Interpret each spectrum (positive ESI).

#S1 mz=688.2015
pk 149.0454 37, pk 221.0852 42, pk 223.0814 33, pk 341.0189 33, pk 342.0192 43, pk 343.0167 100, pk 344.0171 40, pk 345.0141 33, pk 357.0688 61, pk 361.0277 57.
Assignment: Fragments with one fitting formula: 149.0454 C5H9O5+. Formula: undetermined. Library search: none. Eluted at 21.5 min.

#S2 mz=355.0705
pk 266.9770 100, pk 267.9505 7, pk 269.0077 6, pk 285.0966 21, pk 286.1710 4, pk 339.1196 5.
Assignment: Likely siloxane background ion. This scan alone may not settle the call. Eluted at 20.4 min.

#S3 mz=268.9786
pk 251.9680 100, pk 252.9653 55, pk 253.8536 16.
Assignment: Likely inorganic or metal-containing ion. This scan alone may not settle the call. Eluted at 20.3 min.

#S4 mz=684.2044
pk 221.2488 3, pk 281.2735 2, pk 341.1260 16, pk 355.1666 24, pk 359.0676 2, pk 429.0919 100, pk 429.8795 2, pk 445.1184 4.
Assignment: Likely siloxane background ion. This scan alone may not settle the call. Eluted at 21.5 min.

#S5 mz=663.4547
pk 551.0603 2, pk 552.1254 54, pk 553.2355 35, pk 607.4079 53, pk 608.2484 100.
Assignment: Ion formula C42H64O4P+; adduct and structure open. This scan alone may not settle the call. Much of the strong signal is not assigned to this ion. Eluted at 20.9 min.

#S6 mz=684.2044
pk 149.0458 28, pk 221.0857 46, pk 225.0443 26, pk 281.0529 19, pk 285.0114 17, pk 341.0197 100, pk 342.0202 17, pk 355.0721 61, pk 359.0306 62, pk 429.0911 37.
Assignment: Fragments with one fitting formula: 149.0458 C6H5N4O+. Formula: undetermined. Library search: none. Eluted at 21.5 min.

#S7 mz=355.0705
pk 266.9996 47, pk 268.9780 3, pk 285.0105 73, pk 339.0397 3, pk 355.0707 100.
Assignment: Likely siloxane background ion. Eluted at 20.4 min.

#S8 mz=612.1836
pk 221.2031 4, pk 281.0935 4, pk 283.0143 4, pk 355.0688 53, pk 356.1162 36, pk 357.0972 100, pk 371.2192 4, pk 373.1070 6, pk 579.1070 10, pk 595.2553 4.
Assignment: Likely siloxane background ion. This scan alone may not settle the call. Eluted at 20.5 min.

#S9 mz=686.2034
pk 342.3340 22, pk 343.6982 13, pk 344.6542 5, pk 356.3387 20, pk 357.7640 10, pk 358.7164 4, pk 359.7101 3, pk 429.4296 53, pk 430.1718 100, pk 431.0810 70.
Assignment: Likely siloxane background ion. This scan alone may not settle the call. Eluted at 21.5 min.

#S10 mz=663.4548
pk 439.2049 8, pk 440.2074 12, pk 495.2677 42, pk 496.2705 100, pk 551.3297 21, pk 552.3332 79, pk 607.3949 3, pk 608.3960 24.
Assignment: [M+H]+ of C42H63O4P; best candidate, uncertain: Tris(2,4-di-tert-butylphenyl)phosphate, CC(C)(C)c1ccc(OP(=O)(Oc2ccc(C(C)(C)C)cc2C(C)(C)C)Oc2ccc(C(C)(C)C)cc2C(C)(C)C)c(C(C)(C)C)c1. Eluted at 21.1 min.

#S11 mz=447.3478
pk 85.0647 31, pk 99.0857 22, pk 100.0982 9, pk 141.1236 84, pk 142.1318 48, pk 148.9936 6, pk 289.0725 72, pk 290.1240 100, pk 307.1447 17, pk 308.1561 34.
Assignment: Best ion formula, uncertain: C28H47O4+. Much of the strong signal is not assigned to this ion. Eluted at 21.3 min.

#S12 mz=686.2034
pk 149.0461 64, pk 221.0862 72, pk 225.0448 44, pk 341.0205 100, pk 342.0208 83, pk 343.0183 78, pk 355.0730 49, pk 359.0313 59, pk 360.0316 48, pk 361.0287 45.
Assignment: Fragments with one fitting formula: 149.0461 C6H5N4O+. Formula: undetermined. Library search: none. Eluted at 21.5 min.

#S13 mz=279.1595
pk 149.0238 100 <C8H5O3+>, pk 279.1584 7 <precursor>.
Assignment: Tentatively Dibutyl phthalate, CCCCOC(=O)c1ccccc1C(=O)OCCCC or a related isomer (C16H22O4, [M+H]+). Class: Benzene and substituted derivatives. Eluted at 21.1 min.
Possible structures for C16H22O4 [M+H]+ (probability): Dibutyl phthalate, CCCCOC(=O)c1ccccc1C(=O)OCCCC 52% | Diisobutyl phthalate, CC(C)COC(=O)c1ccccc1C(=O)OCC(C)C 7% | MEHP, CCCCC(CC)COC(=O)c1ccccc1C(=O)O 5% | not listed 36%

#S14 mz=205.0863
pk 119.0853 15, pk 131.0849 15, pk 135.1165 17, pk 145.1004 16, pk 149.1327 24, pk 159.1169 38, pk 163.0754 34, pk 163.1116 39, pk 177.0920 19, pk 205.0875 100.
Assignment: Best ion formula, uncertain: C12H13O3+. Eluted at 20.8 min.

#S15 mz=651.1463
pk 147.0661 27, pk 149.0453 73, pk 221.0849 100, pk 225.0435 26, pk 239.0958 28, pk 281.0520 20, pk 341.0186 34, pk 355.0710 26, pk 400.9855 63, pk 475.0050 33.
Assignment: Fragments with one fitting formula: 149.0453 C5H9O5+, 147.0661 C6H11O4+. Formula: undetermined. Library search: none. Eluted at 21.3 min.

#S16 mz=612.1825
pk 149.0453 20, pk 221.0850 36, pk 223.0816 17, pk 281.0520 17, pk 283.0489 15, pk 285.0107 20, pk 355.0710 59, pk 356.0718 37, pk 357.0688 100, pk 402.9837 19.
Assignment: Fragments with one fitting formula: 149.0453 C5H9O5+. Formula: undetermined. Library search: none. Eluted at 20.3 min.

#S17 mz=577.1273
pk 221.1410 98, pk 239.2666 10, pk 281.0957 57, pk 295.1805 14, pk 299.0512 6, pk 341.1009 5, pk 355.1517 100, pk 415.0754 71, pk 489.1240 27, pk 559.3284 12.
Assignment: Likely siloxane background ion. This scan alone may not settle the call. Eluted at 20.4 min.

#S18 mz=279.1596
pk 149.0239 100 <C8H5O3+>, pk 279.1584 4 <precursor>.
Assignment: Likely formula C16H22O4 ([M+H]+, ion C16H23O4+). Class: Benzene and substituted derivatives. This scan alone may not settle the call. Eluted at 21.4 min.
Possible structures for C16H22O4 [M+H]+ (probability): Dibutyl phthalate, CCCCOC(=O)c1ccccc1C(=O)OCCCC 30% | Diisobutyl phthalate, CC(C)COC(=O)c1ccccc1C(=O)OCC(C)C 5% | Octyl hydrogen phthalate, CCCCCCCCOC(=O)c1ccccc1C(=O)O 4% | not listed 61%

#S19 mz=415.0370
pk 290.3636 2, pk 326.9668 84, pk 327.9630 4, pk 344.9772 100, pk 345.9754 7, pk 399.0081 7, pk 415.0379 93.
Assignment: Likely inorganic or metal-containing ion. Eluted at 20.3 min.

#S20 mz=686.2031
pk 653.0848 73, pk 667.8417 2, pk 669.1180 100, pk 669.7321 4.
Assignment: Likely siloxane background ion. This scan alone may not settle the call. Eluted at 20.5 min.

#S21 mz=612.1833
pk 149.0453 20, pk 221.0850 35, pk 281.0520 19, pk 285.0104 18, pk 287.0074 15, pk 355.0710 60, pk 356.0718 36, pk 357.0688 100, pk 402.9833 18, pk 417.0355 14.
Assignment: Fragments with one fitting formula: 149.0453 C5H9O5+. Formula: undetermined. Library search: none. Eluted at 20.9 min.

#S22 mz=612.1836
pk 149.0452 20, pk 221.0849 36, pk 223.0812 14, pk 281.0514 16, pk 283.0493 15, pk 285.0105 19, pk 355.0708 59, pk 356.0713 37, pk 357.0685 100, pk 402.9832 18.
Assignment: Fragments with one fitting formula: 149.0452 C5H9O5+. Formula: undetermined. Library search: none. Eluted at 20.5 min.

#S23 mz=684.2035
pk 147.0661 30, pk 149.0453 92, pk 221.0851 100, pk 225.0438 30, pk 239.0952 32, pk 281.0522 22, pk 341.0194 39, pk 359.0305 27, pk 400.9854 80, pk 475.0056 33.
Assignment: Fragments with one fitting formula: 149.0453 C5H9O5+, 147.0661 C6H11O4+. Formula: undetermined. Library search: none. Eluted at 20.6 min.

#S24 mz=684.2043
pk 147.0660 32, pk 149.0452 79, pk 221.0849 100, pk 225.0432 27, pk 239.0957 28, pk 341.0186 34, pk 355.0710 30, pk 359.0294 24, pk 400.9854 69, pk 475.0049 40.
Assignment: Fragments with one fitting formula: 149.0452 C5H9O5+, 147.0660 C6H11O4+. Formula: undetermined. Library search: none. Eluted at 20.5 min.

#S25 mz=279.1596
pk 149.0238 100 <C8H5O3+>, pk 279.1588 6 <precursor>.
Assignment: Likely formula C16H22O4 ([M+H]+, ion C16H23O4+). Class: Benzene and substituted derivatives. Eluted at 20.7 min.
Possible structures for C16H22O4 [M+H]+ (probability): Dibutyl phthalate, CCCCOC(=O)c1ccccc1C(=O)OCCCC 27% | Diisobutyl phthalate, CC(C)COC(=O)c1ccccc1C(=O)OCC(C)C 7% | Octyl hydrogen phthalate, CCCCCCCCOC(=O)c1ccccc1C(=O)O 6% | not listed 60%

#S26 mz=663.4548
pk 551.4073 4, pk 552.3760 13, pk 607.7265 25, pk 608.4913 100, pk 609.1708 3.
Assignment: Ion formula C42H64O4P+; adduct and structure open. This scan alone may not settle the call. Much of the strong signal is not assigned to this ion. Eluted at 21.1 min.

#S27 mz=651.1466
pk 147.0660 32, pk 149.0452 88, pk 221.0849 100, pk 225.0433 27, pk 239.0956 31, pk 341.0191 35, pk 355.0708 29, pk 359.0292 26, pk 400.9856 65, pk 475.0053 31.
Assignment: Fragments with one fitting formula: 149.0452 C5H9O5+, 147.0660 C6H11O4+. Formula: undetermined. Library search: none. Eluted at 20.5 min.

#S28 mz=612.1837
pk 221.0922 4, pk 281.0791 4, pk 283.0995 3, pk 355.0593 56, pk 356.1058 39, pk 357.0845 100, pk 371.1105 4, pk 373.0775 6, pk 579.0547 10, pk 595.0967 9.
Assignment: Ranked ion formulas (unconfirmed): C29H30N3O12+, score 0.16. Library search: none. Eluted at 20.7 min.

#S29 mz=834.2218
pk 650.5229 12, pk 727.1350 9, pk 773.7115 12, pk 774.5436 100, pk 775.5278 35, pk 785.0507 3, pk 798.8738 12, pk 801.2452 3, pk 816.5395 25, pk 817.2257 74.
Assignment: Likely siloxane background ion. This scan alone may not settle the call. Eluted at 20.4 min.

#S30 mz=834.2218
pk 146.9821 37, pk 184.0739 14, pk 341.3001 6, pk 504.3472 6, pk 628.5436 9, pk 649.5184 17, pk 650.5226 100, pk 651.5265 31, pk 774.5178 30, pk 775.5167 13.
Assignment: Likely siloxane background ion. This scan alone may not settle the call. Eluted at 20.4 min.

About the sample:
Instrument: LTQ Velos ETD
Run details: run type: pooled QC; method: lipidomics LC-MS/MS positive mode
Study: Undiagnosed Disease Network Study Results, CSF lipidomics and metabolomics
